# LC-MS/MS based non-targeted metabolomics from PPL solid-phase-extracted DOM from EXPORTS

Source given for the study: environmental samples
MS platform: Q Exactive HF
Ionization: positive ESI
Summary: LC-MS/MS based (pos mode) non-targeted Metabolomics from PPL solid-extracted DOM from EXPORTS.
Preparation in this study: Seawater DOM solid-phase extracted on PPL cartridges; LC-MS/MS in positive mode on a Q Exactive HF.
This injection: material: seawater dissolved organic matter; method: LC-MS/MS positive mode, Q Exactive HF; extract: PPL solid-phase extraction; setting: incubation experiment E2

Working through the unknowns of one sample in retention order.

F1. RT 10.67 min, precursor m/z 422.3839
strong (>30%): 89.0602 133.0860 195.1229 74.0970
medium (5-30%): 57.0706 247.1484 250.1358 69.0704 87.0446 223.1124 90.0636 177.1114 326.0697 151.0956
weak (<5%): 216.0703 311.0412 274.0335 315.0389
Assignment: Best ion formula, uncertain: C23H52NO5+. Class: Organooxygen compounds. (p = 0.80).
Assigned peaks: 57.0706 C4H9+; 69.0704 C5H9+; 87.0446 C4H7O2+; 195.1229 C8H19O5+

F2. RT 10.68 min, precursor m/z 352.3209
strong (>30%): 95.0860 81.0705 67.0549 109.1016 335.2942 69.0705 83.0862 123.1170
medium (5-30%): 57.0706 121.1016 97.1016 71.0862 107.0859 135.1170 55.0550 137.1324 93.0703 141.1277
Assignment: Tentatively the lipid FA 22:3 (C22H38O2, [M+NH4]+). (p = 0.50).
Assigned peaks: 55.0550 C4H7+; 57.0706 C4H9+; 67.0549 C5H7+; 69.0705 C5H9+; 71.0862 C5H11+; 81.0705 C6H9+; 83.0862 C6H11+; 93.0703 C7H9+; 95.0860 C7H11+; 97.1016 C7H13+; 107.0859 C8H11+; 109.1016 C8H13+; 121.1016 C9H13+; 123.1170 C9H15+; 135.1170 C10H15+; 137.1324 C10H17+; 141.1277 C9H17O+

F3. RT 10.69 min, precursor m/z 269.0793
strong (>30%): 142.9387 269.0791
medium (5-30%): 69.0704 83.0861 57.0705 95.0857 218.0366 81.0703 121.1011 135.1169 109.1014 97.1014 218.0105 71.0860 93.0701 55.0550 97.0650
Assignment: Small ions: 109.1014 C8H13+, 97.1014 C7H13+, 97.0650 C6H9O+, 95.0857 C7H11+, 93.0701 C7H9+, 83.0861 C6H11+, 81.0703 C6H9+, 71.0860 C5H11+, 69.0704 C5H9+, 57.0705 C4H9+.

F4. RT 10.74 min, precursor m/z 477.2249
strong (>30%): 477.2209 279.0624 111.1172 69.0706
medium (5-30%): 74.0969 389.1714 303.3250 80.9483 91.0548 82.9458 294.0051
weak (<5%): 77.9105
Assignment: Small ions: 111.1172 C8H15+, 91.0548 C7H7+, 74.0969 C4H12N+, 69.0706 C5H9+.

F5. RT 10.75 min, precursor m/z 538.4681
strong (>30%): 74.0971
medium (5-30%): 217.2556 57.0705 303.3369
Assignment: Small ions: 74.0971 C4H12N+, 57.0705 C4H9+.

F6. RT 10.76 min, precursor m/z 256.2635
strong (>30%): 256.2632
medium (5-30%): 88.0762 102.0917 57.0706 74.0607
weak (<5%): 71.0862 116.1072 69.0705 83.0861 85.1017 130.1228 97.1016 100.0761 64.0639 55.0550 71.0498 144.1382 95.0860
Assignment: [M+H]+ of C16H33NO; probably Palmitamide, CCCCCCCCCCCCCCCC(N)=O or a near isomer. Class: Fatty Acyls. (p = 0.88).
Ranked candidates for C16H33NO [M+H]+: Palmitamide, CCCCCCCCCCCCCCCC(N)=O 0.88; something else 0.12
Assigned peaks: 55.0550 C4H7+; 57.0706 C4H9+ (loss of C12H25NO); 69.0705 C5H9+ (loss of C11H25NO); 71.0498 C4H7O+ (loss of C12H27N); 71.0862 C5H11+ (loss of C11H23NO); 74.0607 C3H8NO+ (loss of C13H26); 83.0861 C6H11+ (loss of C10H23NO); 85.1017 C6H13+ (loss of C10H21NO); 88.0762 C4H10NO+ (loss of C12H24); 95.0860 C7H11+ (loss of C9H23NO); 97.1016 C7H13+ (loss of C9H21NO); 100.0761 C5H10NO+ (loss of C11H24); 102.0917 C5H12NO+ (loss of C11H22); 116.1072 C6H14NO+ (loss of C10H20); 130.1228 C7H16NO+ (loss of C9H18); 144.1382 C8H18NO+ (loss of C8H16); 256.2632 C16H34NO+ (precursor)

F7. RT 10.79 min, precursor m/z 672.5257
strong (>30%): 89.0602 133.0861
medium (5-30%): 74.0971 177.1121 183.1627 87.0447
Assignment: Best ion formula, uncertain: C34H74NO11+. (p = 0.87).
Assigned peaks: 87.0447 C4H7O2+; 89.0602 C4H9O2+; 133.0861 C6H13O3+; 177.1121 C8H17O4+

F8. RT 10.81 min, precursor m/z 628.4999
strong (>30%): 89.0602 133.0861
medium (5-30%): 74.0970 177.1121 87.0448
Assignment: Tentatively CCCCCCCCCCCCCCOCCOCCOCCOCCOCCOCCOCCOCCOCCO or a related isomer (C32H66O10, [M+NH4]+). Class: Organooxygen compounds. (p = 0.53).
Ranked candidates for C32H66O10 [M+NH4]+: CCCCCCCCCCCCCCOCCOCCOCCOCCOCCOCCOCCOCCOCCO 0.53; something else 0.47
Assigned peaks: 87.0448 C4H7O2+; 89.0602 C4H9O2+; 133.0861 C6H13O3+; 177.1121 C8H17O4+

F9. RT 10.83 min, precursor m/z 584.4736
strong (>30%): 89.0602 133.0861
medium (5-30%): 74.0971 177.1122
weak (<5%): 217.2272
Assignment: Tentatively CCCCCCCCCCCCCCOCCOCCOCCOCCOCCOCCOCCOCCO or a related isomer (C30H62O9, [M+NH4]+). Class: Organooxygen compounds. (p = 0.59).
Ranked candidates for C30H62O9 [M+NH4]+: CCCCCCCCCCCCCCOCCOCCOCCOCCOCCOCCOCCOCCO 0.59; something else 0.41
Assigned peaks: 89.0602 C4H9O2+; 133.0861 C6H13O3+; 177.1122 C8H17O4+

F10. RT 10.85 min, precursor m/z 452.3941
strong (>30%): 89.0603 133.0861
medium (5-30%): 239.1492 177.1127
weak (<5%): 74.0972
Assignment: [M+NH4]+ of C24H50O6; probably CCCCCCCCCCCCCCOCCOCCOCCOCCOCCO or a near isomer. Class: Organooxygen compounds. (p = 0.75).
Ranked candidates for C24H50O6 [M+NH4]+: CCCCCCCCCCCCCCOCCOCCOCCOCCOCCO 0.75; something else 0.25
Assigned peaks: 239.1492 C10H23O6+

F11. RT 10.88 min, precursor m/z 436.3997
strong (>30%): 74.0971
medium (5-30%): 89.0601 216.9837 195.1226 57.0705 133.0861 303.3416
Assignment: Best ion formula, uncertain: C24H54NO5+. Class: Organooxygen compounds. (p = 0.87).
Assigned peaks: 57.0705 C4H9+; 195.1226 C8H19O5+

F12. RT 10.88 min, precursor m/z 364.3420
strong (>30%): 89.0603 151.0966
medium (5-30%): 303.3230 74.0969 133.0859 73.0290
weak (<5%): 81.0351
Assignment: Likely formula C20H42O4 ([M+NH4]+, ion C20H46NO4+). (p = 0.77).
Ranked candidates for C20H42O4 [M+NH4]+: 2-[2-(2-tetradecoxyethoxy)ethoxy]ethanol, CCCCCCCCCCCCCCOCCOCCOCCO 0.51; 2-[2-(2-tetradecan-2-yloxyethoxy)ethoxy]ethanol, CCCCCCCCCCCCC(C)OCCOCCOCCO 0.05; something else 0.44
Assigned peaks: 73.0290 C3H5O2+; 151.0966 C6H15O4+

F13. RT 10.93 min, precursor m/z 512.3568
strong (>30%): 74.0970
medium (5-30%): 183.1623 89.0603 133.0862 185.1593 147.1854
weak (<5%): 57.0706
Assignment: Formula candidates: C28H50NO7+ (score 0.22, explains 60%). Small ions: 133.0862 C6H13O3+, 89.0603 C4H9O2+, 74.0970 C4H12N+.

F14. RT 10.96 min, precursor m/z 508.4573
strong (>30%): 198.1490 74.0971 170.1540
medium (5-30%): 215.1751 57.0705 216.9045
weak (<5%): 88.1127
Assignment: Best ion formula, uncertain: C28H62NO6+. Another ion of the same compound would help confirm this. (p = 0.65).
Assigned peaks: 57.0705 C4H9+; 74.0971 C4H12N+; 88.1127 C5H14N+; 170.1540 C10H20NO+; 198.1490 C11H20NO2+

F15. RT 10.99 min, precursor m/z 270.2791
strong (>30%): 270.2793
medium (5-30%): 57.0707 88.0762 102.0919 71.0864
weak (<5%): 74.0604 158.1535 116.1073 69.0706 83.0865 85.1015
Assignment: Tentatively Heptadecanamide, CCCCCCCCCCCCCCCCC(N)=O or a related isomer (C17H35NO, [M+H]+). Class: Fatty Acyls. (p = 0.59).
Ranked candidates for C17H35NO [M+H]+: Heptadecanamide, CCCCCCCCCCCCCCCCC(N)=O 0.59; something else 0.41
Assigned peaks: 57.0707 C4H9+; 69.0706 C5H9+; 71.0864 C5H11+ (loss of C12H25NO); 74.0604 C3H8NO+ (loss of C14H28); 83.0865 C6H11+ (loss of C11H25NO); 85.1015 C6H13+ (loss of C11H23NO); 88.0762 C4H10NO+ (loss of C13H26); 102.0919 C5H12NO+ (loss of C12H24); 116.1073 C6H14NO+ (loss of C11H22); 158.1535 C9H20NO+ (loss of C8H16); 270.2793 C17H36NO+ (precursor)

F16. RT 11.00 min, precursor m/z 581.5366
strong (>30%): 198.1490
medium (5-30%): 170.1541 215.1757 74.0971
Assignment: Formula candidates: C34H69N4O3+ (score 0.68, explains 86%). If right, neutral C34H68N4O3, [M+H]+. If C34H69N4O3+: fragment formulas: 215.1757 C11H23N2O2+, 198.1490 C11H20NO2+, 170.1541 C10H20NO+, 74.0971 C4H12N+.

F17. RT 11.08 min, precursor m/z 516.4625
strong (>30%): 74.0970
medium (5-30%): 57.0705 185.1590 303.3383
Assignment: Best ion formula, uncertain: C30H62NO5+. This scan alone may not settle the call. (p = 0.81).
Assigned peaks: 57.0705 C4H9+; 74.0970 C4H12N+

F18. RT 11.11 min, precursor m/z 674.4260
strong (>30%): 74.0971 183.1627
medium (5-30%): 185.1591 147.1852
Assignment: Formula candidates: C38H60NO9+ (score 0.34, explains 55%). Small ions: 74.0971 C4H12N+.

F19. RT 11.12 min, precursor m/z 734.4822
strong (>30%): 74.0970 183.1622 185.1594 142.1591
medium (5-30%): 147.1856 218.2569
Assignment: Small ions: 142.1591 C9H20N+, 74.0970 C4H12N+.

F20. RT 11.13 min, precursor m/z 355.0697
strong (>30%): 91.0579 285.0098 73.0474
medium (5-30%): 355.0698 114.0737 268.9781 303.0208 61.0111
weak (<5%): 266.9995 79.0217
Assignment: Likely siloxane background ion. (p = 0.95)

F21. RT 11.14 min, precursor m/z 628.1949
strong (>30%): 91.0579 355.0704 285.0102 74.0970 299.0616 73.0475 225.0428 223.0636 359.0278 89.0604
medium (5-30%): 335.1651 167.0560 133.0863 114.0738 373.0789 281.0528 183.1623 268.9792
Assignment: Likely siloxane background ion. (p = 0.95)

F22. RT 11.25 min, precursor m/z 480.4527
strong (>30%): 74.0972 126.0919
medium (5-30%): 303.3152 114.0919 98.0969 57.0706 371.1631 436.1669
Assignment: Formula candidates: C29H58N3O2+ (score 0.46, explains 65%). Small ions: 126.0919 C7H12NO+, 114.0919 C6H12NO+, 98.0969 C6H12N+, 74.0972 C4H12N+.

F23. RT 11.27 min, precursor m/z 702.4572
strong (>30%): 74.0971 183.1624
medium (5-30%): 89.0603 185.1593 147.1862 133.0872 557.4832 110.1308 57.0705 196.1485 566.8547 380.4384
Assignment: Formula candidates: C40H64NO9+ (score 0.53, explains 64%). If right, neutral C40H63NO9, [M+H]+. If C40H64NO9+: fragments: 74.0971 C4H12N+, 57.0705 C4H9+.

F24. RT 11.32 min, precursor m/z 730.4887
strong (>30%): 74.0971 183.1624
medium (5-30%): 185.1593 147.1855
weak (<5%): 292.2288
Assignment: Formula candidates: C42H68NO9+ (score 0.54, explains 56%). If right, neutral C42H67NO9, [M+H]+. If C42H68NO9+: peaks explained: 292.2288 C18H30NO2+, 74.0971 C4H12N+.

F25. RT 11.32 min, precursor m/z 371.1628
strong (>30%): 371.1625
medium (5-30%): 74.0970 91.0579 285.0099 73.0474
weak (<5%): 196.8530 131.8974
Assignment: Likely siloxane background ion. This scan alone may not settle the call. (p = 0.93)
